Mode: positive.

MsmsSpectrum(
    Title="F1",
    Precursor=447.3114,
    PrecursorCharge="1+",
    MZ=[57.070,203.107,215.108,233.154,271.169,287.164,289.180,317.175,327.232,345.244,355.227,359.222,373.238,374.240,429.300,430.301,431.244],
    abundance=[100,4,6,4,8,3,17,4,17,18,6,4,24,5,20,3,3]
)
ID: Composition C27H43O5+; not identified further. A better scan would help confirm this. RT 5.3 min.
Peak assignments: 57.070 C4H9+ | 203.107 C13H15O2+ | 215.108 C14H15O2+ | 233.154 C15H21O2+ | 271.169 C18H23O2+ | 289.180 C18H25O3+ | 327.232 C22H31O2+ | 345.244 C22H33O3+ | 373.238 C23H33O4+ | 429.300 C27H41O4+

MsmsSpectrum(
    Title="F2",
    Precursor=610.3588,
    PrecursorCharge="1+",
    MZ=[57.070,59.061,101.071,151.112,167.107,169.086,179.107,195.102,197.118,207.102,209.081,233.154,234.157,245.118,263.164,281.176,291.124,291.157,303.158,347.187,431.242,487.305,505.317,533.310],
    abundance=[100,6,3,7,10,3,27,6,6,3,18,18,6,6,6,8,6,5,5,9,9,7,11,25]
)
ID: Likely formula C32H48O10 ([M+NH4]+, ion C32H52NO10+). A better scan would help confirm this. RT 5.3 min.
Peak assignments: 57.070 C4H9+ | 151.112 C10H15O+ | 167.107 C10H15O2+ | 179.107 C11H15O2+ | 195.102 C11H15O3+ | 197.118 C11H17O3+ | 209.081 C11H13O4+ | 233.154 C15H21O2+ | 245.118 C15H17O3+ | 263.164 C16H23O3+ | 281.176 C16H25O4+ | 291.124 C16H19O5+ | 303.158 C18H23O4+ | 347.187 C20H27O5+ | 431.242 C25H35O6+ | 487.305 C29H43O6+ | 505.317 C29H45O7+ | 533.310 C30H45O8+

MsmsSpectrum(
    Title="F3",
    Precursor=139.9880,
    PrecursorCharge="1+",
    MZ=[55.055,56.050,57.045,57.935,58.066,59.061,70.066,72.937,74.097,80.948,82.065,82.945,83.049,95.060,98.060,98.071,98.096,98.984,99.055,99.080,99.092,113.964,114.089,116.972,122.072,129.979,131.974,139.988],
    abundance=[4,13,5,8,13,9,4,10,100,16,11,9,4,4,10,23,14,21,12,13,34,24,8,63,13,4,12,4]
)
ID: Likely inorganic or metal-containing ion. A better scan would help confirm this. RT 5.3 min.

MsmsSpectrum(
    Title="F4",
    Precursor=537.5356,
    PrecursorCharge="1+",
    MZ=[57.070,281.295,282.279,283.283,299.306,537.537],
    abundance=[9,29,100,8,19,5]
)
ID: Tentatively N-[2-(hexadecanoylamino)ethyl]hexadecanamide, CCCCCCCCCCCCCCCC(=O)NCCNC(=O)CCCCCCCCCCCCCCC or a related isomer (C34H68N2O2, [M+H]+). Class: Fatty Acyls. RT 5.3 min.
Peak assignments: 57.070 C4H9+ | 281.295 C18H37N2+ | 282.279 C18H36NO+ | 299.306 C18H39N2O+ | 537.537 precursor
Chance of each structure for C34H68N2O2 [M+H]+: 68% N-[2-(hexadecanoylamino)ethyl]hexadecanamide, CCCCCCCCCCCCCCCC(=O)NCCNC(=O)CCCCCCCCCCCCCCC | 32% none of these

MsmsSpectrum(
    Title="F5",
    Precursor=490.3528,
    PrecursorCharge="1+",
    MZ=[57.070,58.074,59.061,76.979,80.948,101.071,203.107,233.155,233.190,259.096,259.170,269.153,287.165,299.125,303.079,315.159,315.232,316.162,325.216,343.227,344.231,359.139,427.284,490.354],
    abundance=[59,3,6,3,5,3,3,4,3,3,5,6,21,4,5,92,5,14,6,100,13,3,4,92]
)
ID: Best ion formula, uncertain: C29H48NO5+. RT 5.3 min.
Peak assignments: 57.070 C4H9+ | 233.155 C15H21O2+ | 259.170 C17H23O2+ | 269.153 C18H21O2+ | 287.165 C18H23O3+ | 315.232 C21H31O2+ | 343.227 C22H31O3+ | 427.284 C27H39O4+ | 490.354 precursor

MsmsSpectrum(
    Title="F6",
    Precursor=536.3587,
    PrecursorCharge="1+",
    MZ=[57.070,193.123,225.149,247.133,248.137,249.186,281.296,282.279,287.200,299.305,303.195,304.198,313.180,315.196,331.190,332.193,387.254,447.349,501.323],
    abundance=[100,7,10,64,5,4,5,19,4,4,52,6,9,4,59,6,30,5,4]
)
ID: Likely formula C30H46O7 ([M+NH4]+, ion C30H50NO7+). RT 5.3 min.
Peak assignments: 57.070 C4H9+ | 193.123 C12H17O2+ | 225.149 C13H21O3+ | 247.133 C15H19O3+ | 249.186 C16H25O2+ | 282.279 C18H36NO+ | 303.195 C19H27O3+ | 331.190 C20H27O4+ | 387.254 C24H35O4+ | 447.349 C28H47O4+

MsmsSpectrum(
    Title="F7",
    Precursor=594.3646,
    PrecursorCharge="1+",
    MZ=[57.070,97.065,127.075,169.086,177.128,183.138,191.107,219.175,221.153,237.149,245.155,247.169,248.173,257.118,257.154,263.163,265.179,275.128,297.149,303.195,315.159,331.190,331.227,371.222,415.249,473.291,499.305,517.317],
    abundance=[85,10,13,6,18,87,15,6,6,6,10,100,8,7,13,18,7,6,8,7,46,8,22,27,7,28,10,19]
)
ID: Likely formula C32H48O9 ([M+NH4]+, ion C32H52NO9+). RT 5.3 min.
Peak assignments: 57.070 C4H9+ | 97.065 C6H9O+ | 127.075 C7H11O2+ | 169.086 C9H13O3+ | 177.128 C12H17O+ | 183.138 C11H19O2+ | 191.107 C12H15O2+ | 219.175 C15H23O+ | 221.153 C14H21O2+ | 237.149 C14H21O3+ | 245.155 C16H21O2+ | 247.169 C16H23O2+ | 257.118 C16H17O3+ | 257.154 C17H21O2+ | 263.163 C16H23O3+ | 265.179 C16H25O3+ | 275.128 C16H19O4+ | 297.149 C19H21O3+ | 303.195 C19H27O3+ | 315.159 C19H23O4+ | 331.190 C20H27O4+ | 331.227 C21H31O3+ | 371.222 C23H31O4+ | 415.249 C25H35O5+ | 473.291 C28H41O6+ | 499.305 C30H43O6+ | 517.317 C30H45O7+

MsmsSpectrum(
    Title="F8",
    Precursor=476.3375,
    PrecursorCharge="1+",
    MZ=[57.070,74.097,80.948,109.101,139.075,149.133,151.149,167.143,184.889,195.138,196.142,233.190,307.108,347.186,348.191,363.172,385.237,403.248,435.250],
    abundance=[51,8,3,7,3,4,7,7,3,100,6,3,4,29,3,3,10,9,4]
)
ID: Best ion formula, uncertain: C28H46NO5+. A better scan would help confirm this. RT 5.3 min.
Peak assignments: 57.070 C4H9+ | 109.101 C8H13+ | 151.149 C11H19+ | 167.143 C11H19O+ | 195.138 C12H19O2+ | 347.186 C20H27O5+ | 403.248 C24H35O5+

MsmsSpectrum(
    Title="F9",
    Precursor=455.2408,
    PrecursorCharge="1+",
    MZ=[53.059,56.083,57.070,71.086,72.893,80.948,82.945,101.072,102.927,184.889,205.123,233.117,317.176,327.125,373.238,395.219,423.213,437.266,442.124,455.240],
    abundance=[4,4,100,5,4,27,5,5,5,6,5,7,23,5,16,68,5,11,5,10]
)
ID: Best ion formula, uncertain: C25H36NaO6+. Another ion of the same compound would help confirm this. RT 5.3 min.
Peak assignments: 57.070 C4H9+ | 71.086 C5H11+ | 205.123 C13H17O2+ | 233.117 C14H17O3+ | 317.176 C19H25O4+ | 373.238 C23H33O4+ | 395.219 C23H32NaO4+ | 423.213 C24H32NaO5+ | 455.240 precursor

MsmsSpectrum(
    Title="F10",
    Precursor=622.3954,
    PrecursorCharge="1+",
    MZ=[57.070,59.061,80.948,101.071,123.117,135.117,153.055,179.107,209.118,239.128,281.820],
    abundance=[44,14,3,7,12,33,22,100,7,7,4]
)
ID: Fragments with one fitting formula: 135.117 C10H15+, 123.117 C9H15+, 101.071 C4H9N2O+, 59.061 C2H7N2+, 57.070 C4H9+. RT 5.3 min.

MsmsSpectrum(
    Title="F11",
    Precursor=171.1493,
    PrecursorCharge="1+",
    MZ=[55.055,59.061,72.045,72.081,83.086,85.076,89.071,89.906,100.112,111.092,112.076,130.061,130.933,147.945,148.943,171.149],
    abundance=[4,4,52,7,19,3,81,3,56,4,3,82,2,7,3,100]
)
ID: Likely formula C9H18N2O ([M+H]+, ion C9H19N2O+). RT 5.3 min.
Peak assignments: 55.055 C4H7+ | 59.061 C2H7N2+ | 72.045 C3H6NO+ | 72.081 C4H10N+ | 83.086 C6H11+ | 89.071 C3H9N2O+ | 100.112 C6H14N+ | 111.092 C6H11N2+ | 171.149 precursor

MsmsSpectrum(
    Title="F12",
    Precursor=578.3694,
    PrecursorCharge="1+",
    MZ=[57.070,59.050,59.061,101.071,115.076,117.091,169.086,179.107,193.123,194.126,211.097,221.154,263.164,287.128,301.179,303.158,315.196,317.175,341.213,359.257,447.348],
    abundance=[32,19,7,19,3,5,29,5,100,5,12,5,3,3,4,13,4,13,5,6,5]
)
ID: Likely formula C32H48O8 ([M+NH4]+, ion C32H52NO8+). RT 5.4 min.
Peak assignments: 57.070 C4H9+ | 59.050 C3H7O+ | 117.091 C6H13O2+ | 169.086 C9H13O3+ | 179.107 C11H15O2+ | 193.123 C12H17O2+ | 211.097 C11H15O4+ | 221.154 C14H21O2+ | 303.158 C18H23O4+ | 317.175 C19H25O4+ | 341.213 C22H29O3+ | 359.257 C23H35O3+ | 447.348 C28H47O4+

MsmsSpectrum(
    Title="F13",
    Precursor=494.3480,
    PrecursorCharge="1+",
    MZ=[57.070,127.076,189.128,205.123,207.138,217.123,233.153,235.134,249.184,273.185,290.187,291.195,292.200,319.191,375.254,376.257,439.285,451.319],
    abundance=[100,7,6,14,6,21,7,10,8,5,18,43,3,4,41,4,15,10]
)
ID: Candidate ion formulas, none certain: C28H48NO6+ (score 0.83, explains 84%). Assuming C28H48NO6+: peaks explained: 375.254 C23H35O4+, 319.191 C19H27O4+, 291.195 C18H27O3+, 273.185 C18H25O2+, 249.184 C16H25O2+, 235.134 C14H19O3+, 233.153 C15H21O2+, 217.123 C14H17O2+, 207.138 C13H19O2+, 205.123 C13H17O2+, 189.128 C13H17O+, 127.076 C7H11O2+, 57.070 C4H9+. RT 5.4 min.

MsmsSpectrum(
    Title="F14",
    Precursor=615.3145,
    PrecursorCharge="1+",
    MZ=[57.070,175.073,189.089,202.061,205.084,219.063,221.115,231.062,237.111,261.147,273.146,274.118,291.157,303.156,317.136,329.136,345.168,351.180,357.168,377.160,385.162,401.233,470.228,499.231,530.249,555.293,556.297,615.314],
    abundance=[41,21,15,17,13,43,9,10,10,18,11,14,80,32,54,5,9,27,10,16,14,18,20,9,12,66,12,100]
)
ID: Best ion formula, uncertain: C32H48NaO10+. RT 5.4 min.
Peak assignments: 57.070 C4H9+ | 175.073 C9H12NaO2+ | 189.089 C10H14NaO2+ | 202.061 C10H11NaO3+• | 205.084 C10H14NaO3+ | 219.063 C10H12NaO4+ | 221.115 C11H18NaO3+ | 231.062 C11H12NaO4+ | 237.111 C11H18NaO4+ | 261.147 C14H22NaO3+ | 273.146 C15H22NaO3+ | 274.118 C14H19NaO4+• | 291.157 C15H24NaO4+ | 303.156 C16H24NaO4+ | 317.136 C16H22NaO5+ | 329.136 C17H22NaO5+ | 345.168 C18H26NaO5+ | 377.160 C20H25O7+ | 385.162 C20H26NaO6+ | 401.233 C24H33O5+ | 470.228 C25H35NaO7+• | 499.231 C26H36NaO8+ | 555.293 C30H44NaO8+ | 615.314 precursor
Chance of each structure for C32H48O10 [M+Na]+: 13% COC1C(O)C(C)OC(OC2CC3CCC4C(CCC5(C)C(C6=CC(=O)OC6)CCC45O)C3(C)C(OC(C)=O)C2)C1O | 8% COC1C(O)C(C)OC(OC2CCC3(C)C(CCC4C3CCC3(C)C(C5=CC(=O)OC5)C(OC(C)=O)CC43O)C2)C1O | 79% none of these

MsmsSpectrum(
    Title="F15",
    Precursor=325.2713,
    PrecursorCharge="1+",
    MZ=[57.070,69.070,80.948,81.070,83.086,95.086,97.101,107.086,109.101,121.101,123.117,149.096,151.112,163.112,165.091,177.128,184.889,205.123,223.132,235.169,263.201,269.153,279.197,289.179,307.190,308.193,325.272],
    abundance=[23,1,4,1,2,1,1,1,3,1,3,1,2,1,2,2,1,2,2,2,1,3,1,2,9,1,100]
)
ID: Best ion formula, uncertain: C18H38NaO3+. Another ion of the same compound would help confirm this. RT 5.4 min.
Peak assignments: 57.070 C4H9+ | 69.070 C5H9+ | 81.070 C6H9+ | 83.086 C6H11+ | 95.086 C7H11+ | 97.101 C7H13+ | 107.086 C8H11+ | 109.101 C8H13+ | 121.101 C9H13+ | 123.117 C9H15+ | 325.272 precursor

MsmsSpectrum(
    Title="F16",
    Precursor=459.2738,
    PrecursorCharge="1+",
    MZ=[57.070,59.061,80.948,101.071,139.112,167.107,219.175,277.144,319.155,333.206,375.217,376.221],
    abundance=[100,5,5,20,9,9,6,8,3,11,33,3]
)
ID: Best ion formula, uncertain: C27H39O6+. RT 5.4 min.
Peak assignments: 57.070 C4H9+ | 139.112 C9H15O+ | 167.107 C10H15O2+ | 219.175 C15H23O+ | 277.144 C16H21O4+ | 333.206 C20H29O4+ | 375.217 C22H31O5+

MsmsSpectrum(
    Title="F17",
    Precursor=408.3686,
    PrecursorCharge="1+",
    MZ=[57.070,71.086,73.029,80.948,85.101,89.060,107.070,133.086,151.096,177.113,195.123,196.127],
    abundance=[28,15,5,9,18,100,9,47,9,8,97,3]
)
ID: Tentatively 2-[2-[2-(2-tetradecoxyethoxy)ethoxy]ethoxy]ethanol, CCCCCCCCCCCCCCOCCOCCOCCOCCO or a related isomer (C22H46O5, [M+NH4]+). Class: Organooxygen compounds. RT 5.4 min.
Peak assignments: 57.070 C4H9+ | 71.086 C5H11+ | 73.029 C3H5O2+ | 85.101 C6H13+ | 107.070 C4H11O3+ | 151.096 C6H15O4+ | 195.123 C8H19O5+
Chance of each structure for C22H46O5 [M+NH4]+: 63% 2-[2-[2-(2-tetradecoxyethoxy)ethoxy]ethoxy]ethanol, CCCCCCCCCCCCCCOCCOCCOCCOCCO | 37% none of these

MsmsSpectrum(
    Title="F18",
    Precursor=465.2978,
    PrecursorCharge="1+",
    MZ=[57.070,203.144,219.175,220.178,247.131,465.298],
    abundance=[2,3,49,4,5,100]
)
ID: Best ion formula, uncertain: C28H42NaO4+. RT 5.4 min.
Peak assignments: 57.070 C4H9+ | 203.144 C14H19O+ | 219.175 C15H23O+ | 247.131 C13H20NaO3+ | 465.298 precursor

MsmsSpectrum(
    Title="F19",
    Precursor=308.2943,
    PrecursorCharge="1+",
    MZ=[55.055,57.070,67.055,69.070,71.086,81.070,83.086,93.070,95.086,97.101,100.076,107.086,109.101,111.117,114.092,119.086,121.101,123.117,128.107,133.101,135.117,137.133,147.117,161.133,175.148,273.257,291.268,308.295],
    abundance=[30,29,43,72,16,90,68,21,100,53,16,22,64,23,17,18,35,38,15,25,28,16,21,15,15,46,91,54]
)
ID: Likely formula C20H37NO ([M+H]+, ion C20H38NO+). RT 5.5 min.
Peak assignments: 55.055 C4H7+ | 57.070 C4H9+ | 67.055 C5H7+ | 69.070 C5H9+ | 71.086 C5H11+ | 81.070 C6H9+ | 83.086 C6H11+ | 93.070 C7H9+ | 95.086 C7H11+ | 97.101 C7H13+ | 100.076 C5H10NO+ | 107.086 C8H11+ | 109.101 C8H13+ | 111.117 C8H15+ | 114.092 C6H12NO+ | 119.086 C9H11+ | 121.101 C9H13+ | 123.117 C9H15+ | 128.107 C7H14NO+ | 133.101 C10H13+ | 135.117 C10H15+ | 137.133 C10H17+ | 147.117 C11H15+ | 161.133 C12H17+ | 273.257 C20H33+ | 291.268 C20H35O+ | 308.295 precursor

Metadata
Source given for the study: environmental samples
Mass spectrometer: Q Exactive
Preparation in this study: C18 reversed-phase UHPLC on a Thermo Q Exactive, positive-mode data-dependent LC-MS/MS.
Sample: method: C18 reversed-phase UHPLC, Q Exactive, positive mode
Dataset: EMP 500 Metabolomics
Accession: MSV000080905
